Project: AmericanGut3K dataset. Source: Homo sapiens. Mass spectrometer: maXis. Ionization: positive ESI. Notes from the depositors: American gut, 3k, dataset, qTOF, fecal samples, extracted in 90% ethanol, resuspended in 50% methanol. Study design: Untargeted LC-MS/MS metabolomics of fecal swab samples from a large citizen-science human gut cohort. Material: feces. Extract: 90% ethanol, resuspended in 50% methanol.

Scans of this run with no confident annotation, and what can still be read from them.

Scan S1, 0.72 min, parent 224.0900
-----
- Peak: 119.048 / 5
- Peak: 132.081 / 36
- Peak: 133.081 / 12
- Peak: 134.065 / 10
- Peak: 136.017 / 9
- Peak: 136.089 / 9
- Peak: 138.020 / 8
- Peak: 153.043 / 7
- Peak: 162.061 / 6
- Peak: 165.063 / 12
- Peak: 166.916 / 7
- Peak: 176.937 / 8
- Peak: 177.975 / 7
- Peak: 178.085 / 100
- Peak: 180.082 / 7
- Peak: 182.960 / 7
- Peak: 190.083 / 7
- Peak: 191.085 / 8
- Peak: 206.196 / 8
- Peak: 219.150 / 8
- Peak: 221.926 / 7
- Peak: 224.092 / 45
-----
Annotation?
Ion formula probably C11H14NO4+. A better scan would help confirm this. Confidence 0.60.

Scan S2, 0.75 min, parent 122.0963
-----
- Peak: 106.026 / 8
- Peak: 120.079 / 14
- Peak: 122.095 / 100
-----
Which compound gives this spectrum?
The ion is C8H12N+. A better scan would help confirm this.

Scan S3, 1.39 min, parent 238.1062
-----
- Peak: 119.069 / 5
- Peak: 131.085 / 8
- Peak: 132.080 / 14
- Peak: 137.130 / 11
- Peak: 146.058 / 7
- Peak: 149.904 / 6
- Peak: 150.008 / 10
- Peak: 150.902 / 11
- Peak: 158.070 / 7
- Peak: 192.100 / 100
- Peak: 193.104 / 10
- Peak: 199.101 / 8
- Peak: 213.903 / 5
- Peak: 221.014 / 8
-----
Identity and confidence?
Ion formula probably C12H16NO4+. A better scan would help confirm this.

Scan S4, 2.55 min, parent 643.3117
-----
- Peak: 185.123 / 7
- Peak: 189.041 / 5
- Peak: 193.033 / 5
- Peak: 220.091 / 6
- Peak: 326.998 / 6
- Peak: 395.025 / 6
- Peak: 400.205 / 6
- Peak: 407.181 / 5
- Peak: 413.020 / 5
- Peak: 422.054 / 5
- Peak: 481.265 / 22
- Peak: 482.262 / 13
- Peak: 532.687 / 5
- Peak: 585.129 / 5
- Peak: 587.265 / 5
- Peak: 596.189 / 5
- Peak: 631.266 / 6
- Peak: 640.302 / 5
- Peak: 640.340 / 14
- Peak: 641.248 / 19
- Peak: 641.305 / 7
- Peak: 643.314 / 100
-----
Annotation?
Ion formula probably C26H52NaO16+. A better scan would help confirm this.

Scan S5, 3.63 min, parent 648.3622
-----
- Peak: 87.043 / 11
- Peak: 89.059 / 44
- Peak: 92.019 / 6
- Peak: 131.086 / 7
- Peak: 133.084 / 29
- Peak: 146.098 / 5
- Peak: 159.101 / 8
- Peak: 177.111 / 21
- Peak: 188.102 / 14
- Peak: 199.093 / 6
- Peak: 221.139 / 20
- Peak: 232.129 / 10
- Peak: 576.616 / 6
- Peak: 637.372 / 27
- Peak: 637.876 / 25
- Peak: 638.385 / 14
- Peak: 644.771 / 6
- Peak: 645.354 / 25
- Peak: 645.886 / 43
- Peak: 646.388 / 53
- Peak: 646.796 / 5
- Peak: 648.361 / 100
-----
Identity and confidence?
By mass alone: 131.086 C10H11+, 89.059 C4H9O2+, 87.043 C4H7O2+. Commonly read as 89.059 (polyethylene glycol unit), though other structures fit.

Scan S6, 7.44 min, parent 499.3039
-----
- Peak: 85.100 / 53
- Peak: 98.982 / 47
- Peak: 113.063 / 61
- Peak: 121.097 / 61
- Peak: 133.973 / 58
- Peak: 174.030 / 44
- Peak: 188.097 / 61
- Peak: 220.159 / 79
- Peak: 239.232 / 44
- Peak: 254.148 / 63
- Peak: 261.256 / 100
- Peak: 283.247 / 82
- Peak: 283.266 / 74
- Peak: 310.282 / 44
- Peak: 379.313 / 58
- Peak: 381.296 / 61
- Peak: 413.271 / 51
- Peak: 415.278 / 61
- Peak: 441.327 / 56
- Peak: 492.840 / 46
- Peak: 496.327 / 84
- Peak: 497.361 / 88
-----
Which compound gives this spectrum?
Ion formula probably C28H44NaO6+. This ion alone may not settle the call.

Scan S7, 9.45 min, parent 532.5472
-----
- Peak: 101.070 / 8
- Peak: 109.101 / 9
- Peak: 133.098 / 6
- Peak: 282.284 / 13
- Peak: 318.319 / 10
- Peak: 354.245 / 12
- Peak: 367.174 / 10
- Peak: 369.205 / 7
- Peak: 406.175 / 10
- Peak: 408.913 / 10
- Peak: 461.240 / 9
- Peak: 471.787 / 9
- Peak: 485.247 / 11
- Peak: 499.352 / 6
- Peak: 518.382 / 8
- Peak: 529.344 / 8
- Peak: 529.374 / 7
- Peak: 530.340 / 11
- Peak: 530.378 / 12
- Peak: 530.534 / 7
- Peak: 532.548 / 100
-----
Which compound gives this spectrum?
Ion formula probably C36H70NO+. A better scan would help confirm this.
